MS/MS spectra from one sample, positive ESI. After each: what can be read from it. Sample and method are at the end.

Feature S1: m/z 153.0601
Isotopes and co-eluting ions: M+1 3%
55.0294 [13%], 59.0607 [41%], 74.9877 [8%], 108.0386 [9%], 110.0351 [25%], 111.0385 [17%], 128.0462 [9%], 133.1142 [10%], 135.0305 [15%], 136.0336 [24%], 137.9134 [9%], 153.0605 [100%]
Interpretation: Ion formula C5H6N5O+; adduct and structure open. The selected precursor is its M+1 isotope peak. RT = 4.9 min CE 35.

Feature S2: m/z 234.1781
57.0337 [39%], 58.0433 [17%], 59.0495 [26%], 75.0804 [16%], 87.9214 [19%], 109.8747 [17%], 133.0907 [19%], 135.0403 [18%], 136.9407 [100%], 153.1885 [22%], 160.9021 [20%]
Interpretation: Ion formula C12H25O4+; adduct and structure open. The selected precursor is its M+1 isotope peak. The spectrum may be mixed. RT = 5.9 min CE 35.

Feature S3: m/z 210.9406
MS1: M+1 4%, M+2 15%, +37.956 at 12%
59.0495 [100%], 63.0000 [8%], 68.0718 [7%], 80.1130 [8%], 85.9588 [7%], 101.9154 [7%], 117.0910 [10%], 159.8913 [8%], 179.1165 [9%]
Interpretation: No confident match or formula. RT = 6.1 min CE 35.

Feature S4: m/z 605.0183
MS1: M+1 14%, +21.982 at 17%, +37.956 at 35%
91.0683 [4%], 91.9311 [4%], 194.0316 [4%], 368.9128 [4%], 442.9669 [100%] "C9H14KN2O12P2+"
Interpretation: [M+K]+ of C15H24N2O17P2; a weak lead is Uridine diphosphate glucose, O=c1nc(O)ccn1C1OC(COP(=O)(O)OP(=O)(O)OC2OC(CO)C(O)C(O)C2O)C(O)C1O or something close to it. Class: Pyrimidine nucleotides. Another ion of the same compound would help confirm this. Estimated probability 0.55. RT = 6.2 min CE 35.

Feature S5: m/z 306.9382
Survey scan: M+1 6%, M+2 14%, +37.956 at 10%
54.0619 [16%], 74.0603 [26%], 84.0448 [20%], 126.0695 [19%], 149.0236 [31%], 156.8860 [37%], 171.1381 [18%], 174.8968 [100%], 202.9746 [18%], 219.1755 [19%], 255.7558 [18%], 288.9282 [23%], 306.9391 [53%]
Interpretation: Losses from the precursor: H2O to 288.9282, C5H8O4 to 174.8968. RT = 6.3 min CE 35.

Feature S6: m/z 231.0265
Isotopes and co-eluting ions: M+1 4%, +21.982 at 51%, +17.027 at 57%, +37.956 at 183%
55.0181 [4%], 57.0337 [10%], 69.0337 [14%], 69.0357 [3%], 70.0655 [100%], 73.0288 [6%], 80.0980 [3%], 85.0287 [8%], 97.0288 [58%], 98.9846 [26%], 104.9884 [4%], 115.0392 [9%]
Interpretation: Losses from the precursor: C5H8O4 to 98.9846. RT = 6.3 min CE 35.

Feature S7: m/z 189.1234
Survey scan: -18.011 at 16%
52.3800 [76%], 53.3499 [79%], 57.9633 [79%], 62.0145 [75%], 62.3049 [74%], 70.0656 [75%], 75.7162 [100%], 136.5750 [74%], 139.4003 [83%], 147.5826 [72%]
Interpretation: Ion formula C8H17N2O3+; adduct and structure open. A better scan would help confirm this. Much of the strong signal is not assigned to this ion. RT = 6.6 min CE 35.

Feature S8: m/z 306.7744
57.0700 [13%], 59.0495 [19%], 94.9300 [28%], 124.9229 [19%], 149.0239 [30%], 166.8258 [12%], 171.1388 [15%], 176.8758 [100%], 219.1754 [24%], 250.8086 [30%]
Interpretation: Not annotated. RT = 7.1 min CE 35.

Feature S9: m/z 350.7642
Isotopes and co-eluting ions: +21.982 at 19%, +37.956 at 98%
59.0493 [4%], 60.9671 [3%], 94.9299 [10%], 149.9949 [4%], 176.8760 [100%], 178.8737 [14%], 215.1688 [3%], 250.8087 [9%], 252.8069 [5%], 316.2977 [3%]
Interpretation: Reads as inorganic or metal-containing ion. Estimated probability 0.65. RT = 7.1 min CE 35.

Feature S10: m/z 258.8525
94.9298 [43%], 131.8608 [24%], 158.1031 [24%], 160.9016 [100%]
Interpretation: Reads as inorganic or metal-containing ion. Estimated probability 0.65. RT = 7.8 min CE 35.

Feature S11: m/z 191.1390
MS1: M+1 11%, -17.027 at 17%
72.0812 [100%] "C4H10N+", 84.0810 [12%] "C5H10N+", 108.9045 [12%], 114.8931 [10%], 174.1126 [17%] "C8H16NO3+ (loss of NH3)"
Interpretation: Likely formula C8H18N2O3 ([M+H]+, ion C8H19N2O3+). Estimated probability 0.84. RT = 8.6 min CE 35.
Candidates for C8H18N2O3 [M+H]+, with the chance of each: NCCCCNCCC(O)C(=O)O (in silico): 0.15; NCCCCNCC(=O)C(O)CO (in silico): 0.05; none of these: 0.80

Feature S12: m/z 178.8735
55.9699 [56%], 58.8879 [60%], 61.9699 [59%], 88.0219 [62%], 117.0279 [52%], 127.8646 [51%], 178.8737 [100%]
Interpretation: Reads as inorganic or metal-containing ion. Estimated probability 0.65. RT = 13.0 min CE 35.

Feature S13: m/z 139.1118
69.0336 [100%] "C4H5O+ (loss of C5H10)", 86.9209 [37%], 94.9302 [39%], 139.1119 [73%] "precursor"
Interpretation: Likely formula C9H14O ([M+H]+, ion C9H15O+). Estimated probability 0.76. The spectrum may be mixed. RT = 21.6 min CE 35.
Candidates for C9H14O [M+H]+, with the chance of each: Isophorone, CC1=CC(=O)CC(C)(C)C1: 0.34; none of these: 0.66

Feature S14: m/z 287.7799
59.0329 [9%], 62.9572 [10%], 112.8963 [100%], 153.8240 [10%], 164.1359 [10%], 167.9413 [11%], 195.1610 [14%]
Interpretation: Reads as inorganic or metal-containing ion. Estimated probability 0.65. RT = 22.6 min CE 35.

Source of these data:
Sample origin: Vibrio cholerae
Instrument: Thermo Fusion Orbitrap
Run details: strain: N16961 background; method: hilic pos; material: bacterial cells; sample source: Bacterial origin; factor: mutanat
Project: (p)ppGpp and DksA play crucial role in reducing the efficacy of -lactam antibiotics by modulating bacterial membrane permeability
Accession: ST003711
